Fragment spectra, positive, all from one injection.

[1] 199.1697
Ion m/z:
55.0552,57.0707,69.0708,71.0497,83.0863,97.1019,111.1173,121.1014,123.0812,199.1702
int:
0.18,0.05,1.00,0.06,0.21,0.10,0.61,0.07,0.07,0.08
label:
C4H7+ loss of C8H16O2,C4H9+ loss of C8H14O2,C5H9+ loss of C7H14O2,C4H7O+ loss of C8H16O,C6H11+ loss of C6H12O2,C7H13+ loss of C5H10O2,C8H15+ loss of C4H8O2,C9H13+ loss of C3H10O2,-,precursor
What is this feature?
C12H23O2+; most likely C12H22O2 as [M+H]+. No structure assigned. tR 19.0 min.

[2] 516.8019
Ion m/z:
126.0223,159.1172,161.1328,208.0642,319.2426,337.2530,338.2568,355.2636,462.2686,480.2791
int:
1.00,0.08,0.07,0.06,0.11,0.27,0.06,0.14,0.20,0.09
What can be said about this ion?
By mass alone: 161.1328 C12H17+, 159.1172 C12H15+. No confident formula. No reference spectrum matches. tR 18.9 min.

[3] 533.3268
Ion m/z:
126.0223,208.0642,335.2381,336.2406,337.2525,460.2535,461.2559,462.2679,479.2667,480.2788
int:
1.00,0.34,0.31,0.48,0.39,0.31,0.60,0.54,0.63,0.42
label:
C2H8NO3S+,C7H14NO4S+,-,C16H34NO6+ loss of C10H15NOS,-,C23H40O7S+•,C23H41O7S+ loss of C3H8N2,C26H40NO4S+ loss of H9NO3,-,C26H42NO5S+ loss of 2 H2O + NH3
What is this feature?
Tentatively CC(CC(O)C(=O)NCCS(=O)(=O)O)C1CCC2C3C(O)CC4CC(O)CCC4(C)C3CCC12C or a related isomer (C26H45NO7S, [M+NH4]+). Class: Steroids and steroid derivatives. tR 18.9 min.
Ranked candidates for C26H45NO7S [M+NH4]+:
- CC(CC(O)C(=O)NCCS(=O)(=O)O)C1CCC2C3C(O)CC4CC(O)CCC4(C)C3CCC12C (33%)
- none of these (67%)

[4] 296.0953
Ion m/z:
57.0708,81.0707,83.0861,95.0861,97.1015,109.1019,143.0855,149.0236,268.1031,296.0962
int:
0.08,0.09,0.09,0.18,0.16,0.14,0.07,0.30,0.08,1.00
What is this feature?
Formula candidates: C14H18NO4S+, score 0.66. If right, neutral C14H17NO4S, [M+H]+. Assuming C14H18NO4S+: peaks explained: 149.0236 C8H5O3+, 143.0855 C11H11+, 109.1019 C8H13+, 97.1015 C7H13+, 95.0861 C7H11+, 83.0861 C6H11+, 81.0707 C6H9+, 57.0708 C4H9+. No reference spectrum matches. tR 18.3 min.

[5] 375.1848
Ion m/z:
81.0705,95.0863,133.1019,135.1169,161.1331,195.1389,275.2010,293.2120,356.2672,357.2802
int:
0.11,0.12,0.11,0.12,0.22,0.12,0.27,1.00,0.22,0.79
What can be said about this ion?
By mass alone: 161.1331 C12H17+, 135.1169 C10H15+, 133.1019 C10H13+, 95.0863 C7H11+, 81.0705 C6H9+. No confident formula. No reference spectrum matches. tR 18.6 min.

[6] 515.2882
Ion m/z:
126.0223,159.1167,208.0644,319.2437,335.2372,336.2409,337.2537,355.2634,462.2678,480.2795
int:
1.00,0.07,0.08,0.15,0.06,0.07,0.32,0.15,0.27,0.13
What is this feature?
C26H44NO7S+; most likely C26H43NO7S as [M+H]+. No structure assigned. Class: Steroids and steroid derivatives. The selected precursor is its M+1 isotope peak. tR 18.9 min.

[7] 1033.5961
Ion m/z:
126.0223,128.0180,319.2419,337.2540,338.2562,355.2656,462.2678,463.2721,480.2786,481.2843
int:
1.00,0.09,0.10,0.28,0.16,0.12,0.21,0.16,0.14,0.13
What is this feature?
Best ion formula, uncertain: C52H91N2O14S2+. The selected precursor is its M+2 isotope peak. tR 19.2 min.

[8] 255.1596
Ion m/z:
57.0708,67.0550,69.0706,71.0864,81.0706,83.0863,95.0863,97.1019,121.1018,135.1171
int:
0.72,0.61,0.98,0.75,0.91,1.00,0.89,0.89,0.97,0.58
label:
C4H9+ loss of C10H14O4,C5H7+ loss of C9H16O4,C5H9+ loss of C9H14O4,C5H11+ loss of C9H12O4,C6H9+ loss of C8H14O4,C6H11+ loss of C8H12O4,C7H11+ loss of C7H12O4,C7H13+ loss of C7H10O4,C9H13+ loss of C5H10O4,C10H15+ loss of C4H8O4
What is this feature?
C14H23O4+; most likely C14H22O4 as [M+H]+. No structure assigned. tR 18.7 min.

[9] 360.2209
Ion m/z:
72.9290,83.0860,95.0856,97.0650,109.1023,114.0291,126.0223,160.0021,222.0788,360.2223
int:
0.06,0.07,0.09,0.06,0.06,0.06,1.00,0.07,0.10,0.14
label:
-,C6H11+,C7H11+,C6H9O+,C8H13+,-,C2H8NO3S+,-,-,precursor
Best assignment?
C18H34NO4S+; most likely C18H33NO4S as [M+H]+. No structure assigned. tR 19.0 min.

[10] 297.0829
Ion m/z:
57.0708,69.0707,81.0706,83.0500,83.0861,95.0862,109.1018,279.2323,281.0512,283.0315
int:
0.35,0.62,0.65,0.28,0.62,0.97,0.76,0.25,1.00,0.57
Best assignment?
Likely metal adduct ion. This scan alone may not settle the call. tR 19.1 min.

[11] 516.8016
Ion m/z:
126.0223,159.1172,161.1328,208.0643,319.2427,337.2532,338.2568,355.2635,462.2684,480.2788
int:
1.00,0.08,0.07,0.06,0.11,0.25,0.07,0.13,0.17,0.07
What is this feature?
By mass alone: 161.1328 C12H17+, 159.1172 C12H15+. No confident formula. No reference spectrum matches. tR 19.5 min.

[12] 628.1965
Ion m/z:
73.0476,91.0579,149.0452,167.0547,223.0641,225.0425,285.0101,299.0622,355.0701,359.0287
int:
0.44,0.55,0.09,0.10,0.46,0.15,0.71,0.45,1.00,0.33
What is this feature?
Likely siloxane background ion. tR 19.5 min.

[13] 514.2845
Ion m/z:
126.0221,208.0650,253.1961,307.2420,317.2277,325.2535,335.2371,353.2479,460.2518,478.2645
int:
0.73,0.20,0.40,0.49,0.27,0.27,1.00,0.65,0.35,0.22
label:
C2H8NO3S+,C7H14NO4S+,C19H25+,C23H31+,C24H29+ loss of C2H15NO7S,C23H33O+ loss of C3H11NO6S,C24H31O+ loss of C2H13NO6S,C24H33O2+ loss of C2H11NO5S,C26H38NO4S+ loss of 3 H2O,C26H40NO5S+ loss of 2 H2O
Which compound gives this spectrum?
C26H44NO7S+; most likely C26H43NO7S as [M+H]+. No structure assigned. Class: Steroids and steroid derivatives. This scan alone may not settle the call. tR 18.8 min.
Ranked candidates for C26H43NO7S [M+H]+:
- CC(=CCC(=O)NCCS(=O)(=O)O)C1CCC2C3C(O)C(O)C4CC(O)CCC4(C)C3CCC12C (in silico) (18%)
- CC(C=CC(=O)NCCS(=O)(=O)O)C1CCC2C3C(O)CC4CC(O)CCC4(C)C3CC(O)C12C (in silico) (3%)
- none of these (79%)

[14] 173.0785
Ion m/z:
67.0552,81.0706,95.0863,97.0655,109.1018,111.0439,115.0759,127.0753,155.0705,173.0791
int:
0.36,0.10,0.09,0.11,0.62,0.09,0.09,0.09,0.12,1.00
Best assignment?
Best ion formula, uncertain: C6H14NaO4+. tR 18.7 min.

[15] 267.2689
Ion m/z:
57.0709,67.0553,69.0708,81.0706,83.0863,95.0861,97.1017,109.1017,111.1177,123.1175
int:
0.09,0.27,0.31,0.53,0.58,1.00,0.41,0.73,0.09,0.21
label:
C4H9+,C5H7+,C5H9+ loss of C13H26O,C6H9+ loss of C12H26O,C6H11+ loss of C12H24O,C7H11+ loss of C11H24O,C7H13+ loss of C11H22O,C8H13+ loss of C10H22O,C8H15+ loss of C10H20O,C9H15+ loss of C9H20O
Identity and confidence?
Tentatively the lipid FOH 18:2 (C18H34O, [M+H]+). tR 19.8 min.

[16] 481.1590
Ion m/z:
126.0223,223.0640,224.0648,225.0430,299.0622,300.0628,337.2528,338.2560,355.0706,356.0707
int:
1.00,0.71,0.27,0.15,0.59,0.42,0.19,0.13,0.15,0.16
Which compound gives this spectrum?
No confident formula. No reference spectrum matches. tR 19.1 min.

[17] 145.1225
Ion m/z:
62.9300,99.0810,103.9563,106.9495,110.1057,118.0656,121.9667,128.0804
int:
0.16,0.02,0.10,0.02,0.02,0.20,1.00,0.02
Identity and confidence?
C8H17O2+; most likely C8H16O2 as [M+H]+. No structure assigned. Some main peaks are unassigned, so the spectrum may be mixed. tR 19.3 min.

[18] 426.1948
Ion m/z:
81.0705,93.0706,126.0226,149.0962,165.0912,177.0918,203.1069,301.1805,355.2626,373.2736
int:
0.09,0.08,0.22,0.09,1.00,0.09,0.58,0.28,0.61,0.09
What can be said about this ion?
By mass alone: 93.0706 C7H9+, 81.0705 C6H9+. No confident formula. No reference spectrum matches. tR 18.3 min.

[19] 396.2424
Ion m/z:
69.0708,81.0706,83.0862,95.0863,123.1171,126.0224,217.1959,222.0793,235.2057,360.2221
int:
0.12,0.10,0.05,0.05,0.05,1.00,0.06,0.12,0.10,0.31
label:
C5H9+,C6H9+,C6H11+,C7H11+,C9H15+,C2H8NO3S+,C16H25+ loss of C2H13NO6S,C8H16NO4S+ loss of C10H22O2,C16H27O+ loss of C2H11NO5S,C18H34NO4S+ loss of 2 H2O
What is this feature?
C18H38NO6S+; most likely C18H37NO6S as [M+H]+. No structure assigned. Class: Fatty Acyls. tR 19.2 min.
Ranked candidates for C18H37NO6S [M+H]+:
- O=C(CCCCCCCCC(O)CCCCCCO)NCCS(=O)(=O)O (in silico) (13%)
- CCCCCCCCCC(O)(CO)CCC(C)C(=O)NCCS(=O)(=O)O (in silico) (3%)
- none of these (84%)

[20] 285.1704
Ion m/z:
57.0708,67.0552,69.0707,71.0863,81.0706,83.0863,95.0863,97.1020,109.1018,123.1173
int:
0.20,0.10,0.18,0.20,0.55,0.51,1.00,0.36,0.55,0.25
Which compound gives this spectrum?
Losses from the precursor: C6H10O5 to 123.1173. Formula candidates: C15H25O5+, score 0.78. If right, neutral C15H24O5, [M+H]+. Assuming C15H25O5+: fragments: 123.1173 C9H15+, 109.1018 C8H13+, 97.1020 C7H13+, 95.0863 C7H11+, 83.0863 C6H11+, 81.0706 C6H9+, 71.0863 C5H11+, 69.0707 C5H9+, 67.0552 C5H7+, 57.0708 C4H9+. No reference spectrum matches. tR 18.2 min.

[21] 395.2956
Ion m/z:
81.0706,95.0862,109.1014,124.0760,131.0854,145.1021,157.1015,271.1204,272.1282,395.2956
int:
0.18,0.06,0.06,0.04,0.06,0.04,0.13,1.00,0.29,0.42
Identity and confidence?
By mass alone: 157.1015 C12H13+, 131.0854 C10H11+, 109.1014 C8H13+, 95.0862 C7H11+, 81.0706 C6H9+. No confident formula. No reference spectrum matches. tR 18.3 min.

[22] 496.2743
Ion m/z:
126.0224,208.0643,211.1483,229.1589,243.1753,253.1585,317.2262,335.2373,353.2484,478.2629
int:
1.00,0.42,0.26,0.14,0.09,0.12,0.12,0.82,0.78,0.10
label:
C2H8NO3S+,C7H14NO4S+,C16H19+,C16H21O+,C17H23O+,C18H21O+,C24H29+ loss of C2H13NO6S,C24H31O+ loss of C2H11NO5S,C24H33O2+ loss of C2H9NO4S,C26H40NO5S+ loss of H2O
Annotation?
[M+H-H2O]+ of C26H43NO7S; probably CC(CCC(=O)NCCS(=O)(=O)O)C1CCC2C3C(O)CC4CC(=O)CCC4(C)C3CC(O)C12C or a near isomer. Class: Steroids and steroid derivatives. tR 18.8 min.
Ranked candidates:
- CC(CCC(=O)NCCS(=O)(=O)O)C1CCC2C3C(O)CC4CC(=O)CCC4(C)C3CC(O)C12C as [M+H-H2O]+ (19%)
- CC(CCC(=O)NCCS(=O)(=O)O)C1CCC2C3CCC4CC(=O)CCC4(C)C3=CC(O)C12C as [M+H]+ (in silico) (11%)
- none of these (70%)

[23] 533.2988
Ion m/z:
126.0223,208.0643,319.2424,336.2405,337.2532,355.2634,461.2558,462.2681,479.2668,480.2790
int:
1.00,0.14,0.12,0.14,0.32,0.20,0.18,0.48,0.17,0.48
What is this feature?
C26H46NO8S+; most likely C26H45NO8S as [M+H]+. No structure assigned. Class: Steroids and steroid derivatives. The selected precursor is its M+1 isotope peak. tR 19.1 min.

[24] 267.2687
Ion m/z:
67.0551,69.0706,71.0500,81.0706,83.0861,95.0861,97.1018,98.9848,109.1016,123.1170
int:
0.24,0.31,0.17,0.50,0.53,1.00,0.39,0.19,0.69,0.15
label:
C5H7+,C5H9+ loss of C13H26O,C4H7O+ loss of C14H28,C6H9+ loss of C12H26O,C6H11+ loss of C12H24O,C7H11+ loss of C11H24O,C7H13+ loss of C11H22O,-,C8H13+ loss of C10H22O,C9H15+ loss of C9H20O
Annotation?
Tentatively the lipid FOH 18:2 (C18H34O, [M+H]+). tR 18.5 min.

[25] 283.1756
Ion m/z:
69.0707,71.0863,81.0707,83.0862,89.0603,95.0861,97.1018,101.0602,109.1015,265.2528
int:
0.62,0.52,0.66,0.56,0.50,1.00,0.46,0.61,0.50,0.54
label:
C5H9+,C5H11+,C6H9+,C6H11+,C4H9O2+ loss of C8H18O5,C7H11+ loss of C5H16O7,C7H13+ loss of C5H14O7,C5H9O2+ loss of C7H18O5,C8H13+ loss of C4H14O7,-
Annotation?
C12H27O7+; most likely C12H26O7 as [M+H]+. No structure assigned. tR 19.8 min.
Ranked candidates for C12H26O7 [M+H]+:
- Hexaethylene glycol, OCCOCCOCCOCCOCCOCCO (29%)
- none of these (71%)

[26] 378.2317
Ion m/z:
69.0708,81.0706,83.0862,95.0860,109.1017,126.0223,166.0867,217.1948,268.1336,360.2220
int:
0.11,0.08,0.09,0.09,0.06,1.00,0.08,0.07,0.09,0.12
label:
C5H9+,C6H9+,C6H11+,C7H11+,C8H13+,C2H8NO3S+,C9H12NO2+,C16H25+ loss of C2H11NO5S,-,C18H34NO4S+ loss of H2O
What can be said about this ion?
Best ion formula, uncertain: C18H36NO5S+. tR 19.1 min.

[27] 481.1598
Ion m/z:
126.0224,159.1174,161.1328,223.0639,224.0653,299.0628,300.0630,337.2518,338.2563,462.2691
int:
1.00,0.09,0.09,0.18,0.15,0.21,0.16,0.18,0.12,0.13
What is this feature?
By mass alone: 161.1328 C12H17+, 159.1174 C12H15+. No confident formula. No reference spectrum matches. tR 19.6 min.

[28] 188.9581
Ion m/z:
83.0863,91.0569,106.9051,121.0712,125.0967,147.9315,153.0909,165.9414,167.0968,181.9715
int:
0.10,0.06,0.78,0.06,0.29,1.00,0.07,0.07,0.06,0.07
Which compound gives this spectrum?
Likely inorganic or metal-containing ion. tR 18.6 min.

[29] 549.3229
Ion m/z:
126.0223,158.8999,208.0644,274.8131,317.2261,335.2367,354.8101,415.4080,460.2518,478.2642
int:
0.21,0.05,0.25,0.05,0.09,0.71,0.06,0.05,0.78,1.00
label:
C2H8NO3S+,-,C7H14NO4S+,-,C16H33N2O2S+,-,-,-,C26H38NO4S+ loss of H11NO4,C26H40NO5S+ loss of H9NO3
Best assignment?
C26H49N2O8S+; most likely C26H45NO8S as [M+NH4]+. No structure assigned. Class: Steroids and steroid derivatives. tR 18.9 min.
Ranked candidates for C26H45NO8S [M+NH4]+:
- CC(CC(O)C(=O)NCCS(=O)(=O)O)C1CCC2C3C(O)CC4CC(O)CCC4(C)C3CC(O)C12C (26%)
- CC(CC(O)C(=O)NCCS(=O)(=O)O)C1CC(O)C2C3C(O)CC4CC(O)CCC4(C)C3CCC12C (6%)
- none of these (68%)

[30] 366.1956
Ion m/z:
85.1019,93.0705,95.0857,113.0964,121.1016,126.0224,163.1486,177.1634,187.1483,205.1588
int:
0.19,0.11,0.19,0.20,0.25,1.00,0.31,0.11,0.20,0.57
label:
C6H13+,C7H9+,C7H11+,C7H13O+,C9H13+,C2H8NO3S+,C12H19+,-,C14H19+ loss of C2H13NO6S,C14H21O+ loss of C2H11NO5S
What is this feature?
Tentatively the lipid FA 14:1;O2 amide of taurine (C16H31NO6S, [M+H]+). tR 19.0 min.

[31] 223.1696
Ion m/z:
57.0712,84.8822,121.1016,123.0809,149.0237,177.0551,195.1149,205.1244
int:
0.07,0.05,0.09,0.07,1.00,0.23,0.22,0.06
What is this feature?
Composition C14H23O2+; not identified further. This scan alone may not settle the call. Some main peaks are unassigned, so the spectrum may be mixed. tR 18.2 min.

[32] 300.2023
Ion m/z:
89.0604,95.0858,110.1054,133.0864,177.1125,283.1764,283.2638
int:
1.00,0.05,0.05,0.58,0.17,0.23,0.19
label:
C4H9O2+ (*CCOCCO),C7H11+,-,C6H13O3+ (*CCOCCOCCO),-,C12H27O7+ loss of NH3,-
Identity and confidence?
Likely Hexaethylene glycol, OCCOCCOCCOCCOCCOCCO (C12H26O7, [M+NH4]+). Class: Organooxygen compounds. tR 20.0 min.
Ranked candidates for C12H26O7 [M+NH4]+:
- Hexaethylene glycol, OCCOCCOCCOCCOCCOCCO (89%)
- none of these (11%)

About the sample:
Sample origin: Mus musculus
Acquired on: Q-Exactive
Study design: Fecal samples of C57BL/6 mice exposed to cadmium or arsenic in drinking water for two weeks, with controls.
Time: 2 weeks exposure
Strain: C57BL/6
Material: feces
Medium: drinking water
Method: nanoLC Q-Exactive positive DDA
Data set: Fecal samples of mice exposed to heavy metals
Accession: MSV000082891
